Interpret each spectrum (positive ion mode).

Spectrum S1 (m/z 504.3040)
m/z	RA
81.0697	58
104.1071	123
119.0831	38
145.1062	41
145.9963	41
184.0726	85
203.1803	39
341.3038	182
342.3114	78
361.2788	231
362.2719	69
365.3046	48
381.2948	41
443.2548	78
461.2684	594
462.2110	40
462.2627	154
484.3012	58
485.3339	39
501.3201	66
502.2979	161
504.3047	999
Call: Ion formula probably C23H48NNaO7P+. A better scan would help confirm this. Eluted at 496 s.

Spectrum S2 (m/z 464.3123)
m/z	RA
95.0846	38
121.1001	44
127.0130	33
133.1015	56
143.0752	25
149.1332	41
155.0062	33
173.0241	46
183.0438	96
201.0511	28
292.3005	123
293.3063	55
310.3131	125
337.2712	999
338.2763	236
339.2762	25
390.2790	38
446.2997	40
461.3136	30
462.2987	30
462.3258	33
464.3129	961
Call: Ion formula probably C23H47NO6P+. A better scan would help confirm this. Eluted at 490 s.

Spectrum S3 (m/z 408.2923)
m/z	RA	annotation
81.0689	327	C6H9+
83.0876	72
95.0853	294	C7H11+
109.1007	665	C8H13+
119.0147	200
121.1007	391	C9H13+
123.1131	228
136.0170	83
136.0428	999	C4H10NO2S+
137.1318	316	C10H17+
149.1337	136
159.1164	83	C12H15+
161.1305	130
163.1508	140
168.0599	81
177.1629	220	C13H21+
203.1861	114
205.1952	114	C15H25+
217.1955	88	C16H25+
285.2448	101	C20H31N+•
360.1950	90
408.2915	463	C24H42NO2S+ precursor
Call: Ion formula probably C24H42NO2S+. A better scan would help confirm this. Estimated probability 0.72. Eluted at 492 s.
Structure candidates for C24H41NO2S [M+H]+, most likely first: COC(=O)C(CS)NCC=C(C)CCC=C(C)CCC=C(C)CCC=C(C)C (30%) | COC(=O)C(N)CSCC=C(C)CCC=C(C)CCC=C(C)CCC=C(C)C (3%) | other (67%)

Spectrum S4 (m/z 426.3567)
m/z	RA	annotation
85.0275	442	C4H5O2+
86.1013	20
95.0835	28
127.1105	28
144.1055	42
148.1196	21
164.1510	20
188.0335	34
269.1712	31
297.2042	25
311.2224	24	C18H31O4+
351.1883	23
364.0821	29
364.2941	27
365.2613	30
366.2730	29
367.2741	23
368.2828	27
392.7307	31
419.2926	23
424.3428	352
426.3577	999	C25H48NO4+ precursor
Call: Ion formula C25H48NO4+; adduct and structure open. A better scan would help confirm this. Estimated probability 0.96. Eluted at 489 s.

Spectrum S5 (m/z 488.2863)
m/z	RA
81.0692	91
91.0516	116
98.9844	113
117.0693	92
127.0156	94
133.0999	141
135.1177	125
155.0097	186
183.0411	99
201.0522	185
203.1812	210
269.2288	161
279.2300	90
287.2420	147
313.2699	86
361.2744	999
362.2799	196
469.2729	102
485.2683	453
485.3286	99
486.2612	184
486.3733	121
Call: Not annotated. Eluted at 495 s.

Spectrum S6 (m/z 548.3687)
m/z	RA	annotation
104.1063	205	C5H14NO+
132.0997	33
146.9826	40
151.1505	47
166.0624	57	C5H13NO3P+
184.0733	999	C5H15NO4P+
185.0761	148
208.0002	31
221.0640	37
258.1087	70
274.1087	33
341.3042	63	C21H41O3+
342.3132	32
361.2808	47
459.2267	39
487.2759	104
528.3589	51
545.3421	194
546.2827	36
546.3514	471
546.8450	32
548.3701	784	C28H55NO7P+ precursor
Call: A weak lead: LPC 20:2, C28H54NO7P, [M+H]+. A better scan would help confirm this. Estimated probability 0.62. Eluted at 491 s.

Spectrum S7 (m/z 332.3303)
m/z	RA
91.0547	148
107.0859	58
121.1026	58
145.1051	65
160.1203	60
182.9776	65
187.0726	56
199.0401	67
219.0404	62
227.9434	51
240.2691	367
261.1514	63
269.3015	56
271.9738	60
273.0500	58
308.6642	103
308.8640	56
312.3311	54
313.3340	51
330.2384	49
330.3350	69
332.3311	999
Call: Ion formula probably C23H42N+. A better scan would help confirm this. Eluted at 497 s.

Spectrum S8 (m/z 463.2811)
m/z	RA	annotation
95.0857	69	C7H11+
98.9863	105
107.0868	57
109.1014	42	C8H13+
112.1217	33
127.0164	45	C2H8O4P+
130.0388	34
147.1057	33
149.1329	38
155.0088	130
176.9898	51
183.0419	323	C5H12O5P+
201.0505	53
245.2254	33
251.2068	36
263.2391	67
292.3015	204
337.2743	999	C21H37O3+
338.2780	143
403.2074	34
445.2644	92
461.2810	58
Call: Ion formula probably C23H44O7P+. Estimated probability 0.67. Eluted at 499 s.
Structure candidates for C23H43O7P [M+H]+, most likely first: CCCCCC=CCC=CCCCCCCCC(=O)OCC(O)COP(=O)(O)OCC (45%) | other (55%)

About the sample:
Source: Mus musculus
Acquired on: maXis
Material: feces
Treatment: high-fat diet
Antibiotics: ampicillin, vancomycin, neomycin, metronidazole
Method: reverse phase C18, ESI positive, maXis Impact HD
Health: NASH, obesity, HCC, ABX
Time: 11 months
Strain: C57Bl/6
Extract: ethanol-water (9:1)
Data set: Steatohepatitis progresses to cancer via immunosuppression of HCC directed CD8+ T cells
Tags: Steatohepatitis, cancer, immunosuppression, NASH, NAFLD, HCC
